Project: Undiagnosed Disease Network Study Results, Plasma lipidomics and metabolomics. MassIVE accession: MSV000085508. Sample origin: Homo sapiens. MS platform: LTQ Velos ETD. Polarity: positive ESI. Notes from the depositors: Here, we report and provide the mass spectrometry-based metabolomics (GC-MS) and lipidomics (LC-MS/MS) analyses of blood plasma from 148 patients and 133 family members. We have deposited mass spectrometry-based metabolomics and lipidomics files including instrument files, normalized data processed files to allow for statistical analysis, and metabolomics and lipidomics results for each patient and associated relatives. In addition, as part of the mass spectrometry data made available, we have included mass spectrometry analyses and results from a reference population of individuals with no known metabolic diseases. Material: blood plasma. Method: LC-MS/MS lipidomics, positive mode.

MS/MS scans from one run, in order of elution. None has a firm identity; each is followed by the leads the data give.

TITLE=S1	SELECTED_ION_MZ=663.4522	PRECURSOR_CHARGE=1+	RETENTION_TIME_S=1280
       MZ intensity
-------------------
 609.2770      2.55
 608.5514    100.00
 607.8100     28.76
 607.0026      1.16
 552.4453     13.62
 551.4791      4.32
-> Composition C42H64O4P+; not identified further. This scan alone may not settle the call. Much of the strong signal is not assigned to this ion.

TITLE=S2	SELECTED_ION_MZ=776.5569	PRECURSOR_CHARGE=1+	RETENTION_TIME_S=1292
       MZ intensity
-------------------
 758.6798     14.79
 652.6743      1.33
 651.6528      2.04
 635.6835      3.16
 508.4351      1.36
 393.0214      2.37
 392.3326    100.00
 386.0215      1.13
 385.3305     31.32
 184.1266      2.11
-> Composition C45H79NO7P+; not identified further. This scan alone may not settle the call.

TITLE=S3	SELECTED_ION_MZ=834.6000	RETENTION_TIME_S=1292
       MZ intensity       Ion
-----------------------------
 834.5977     24.24 precursor
 775.5231     46.80 C43H77NaO8P+ (loss of C3H9N)
 651.5308    100.00
 629.5494     24.11
 528.3423      1.14
 491.2523      3.39
 469.2677      1.20
 184.0731     10.46
 146.9816     43.46 C2H5NaO4P+
-> Ion formula probably C46H86NNaO8P+. Class: Glycerophospholipids. Estimated probability 0.59.

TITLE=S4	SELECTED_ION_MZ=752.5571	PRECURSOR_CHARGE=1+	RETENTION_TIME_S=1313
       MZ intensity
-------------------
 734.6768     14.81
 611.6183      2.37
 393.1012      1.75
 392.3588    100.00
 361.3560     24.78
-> Composition C43H79NO7P+; not identified further. This scan alone may not settle the call.

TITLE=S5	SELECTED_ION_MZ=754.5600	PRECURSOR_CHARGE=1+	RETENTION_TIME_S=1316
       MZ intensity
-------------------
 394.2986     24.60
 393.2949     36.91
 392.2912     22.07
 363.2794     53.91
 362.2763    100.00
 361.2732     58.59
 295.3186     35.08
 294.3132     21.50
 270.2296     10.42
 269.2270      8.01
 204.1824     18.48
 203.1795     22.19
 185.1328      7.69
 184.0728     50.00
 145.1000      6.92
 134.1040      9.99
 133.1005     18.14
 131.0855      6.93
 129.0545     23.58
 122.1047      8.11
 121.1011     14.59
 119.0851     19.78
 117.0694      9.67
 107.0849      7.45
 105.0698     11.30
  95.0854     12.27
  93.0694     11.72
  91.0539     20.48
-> Low-mass fragments fit 133.1005 C10H13+, 131.0855 C10H11+, 129.0545 C6H9O3+, 121.1011 C9H13+, 119.0851 C9H11+, 117.0694 C9H9+, 107.0849 C8H11+, 105.0698 C8H9+, 95.0854 C7H11+, 93.0694 C7H9+, 91.0539 C7H7+. Commonly read as 91.0539 (benzyl or tropylium), though other structures fit.

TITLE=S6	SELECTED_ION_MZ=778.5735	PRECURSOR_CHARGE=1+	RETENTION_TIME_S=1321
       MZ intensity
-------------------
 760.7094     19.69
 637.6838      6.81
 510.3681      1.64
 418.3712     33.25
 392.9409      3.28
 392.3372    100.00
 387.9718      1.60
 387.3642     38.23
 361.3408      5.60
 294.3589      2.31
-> Composition C45H81NO7P+; not identified further. This scan alone may not settle the call.

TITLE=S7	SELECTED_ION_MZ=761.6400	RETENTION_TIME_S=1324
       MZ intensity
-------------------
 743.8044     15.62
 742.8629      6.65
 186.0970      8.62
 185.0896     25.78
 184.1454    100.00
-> Ion formula probably C43H88N2O6P+. The selected precursor is its M+2 isotope peak. Estimated probability 0.54.

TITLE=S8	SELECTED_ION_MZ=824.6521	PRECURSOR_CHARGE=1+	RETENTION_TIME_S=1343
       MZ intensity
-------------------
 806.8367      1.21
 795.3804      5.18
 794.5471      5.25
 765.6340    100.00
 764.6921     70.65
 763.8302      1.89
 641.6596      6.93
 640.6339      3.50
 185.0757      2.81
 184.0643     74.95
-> Composition C48H91NO7P+; not identified further. This scan alone may not settle the call.
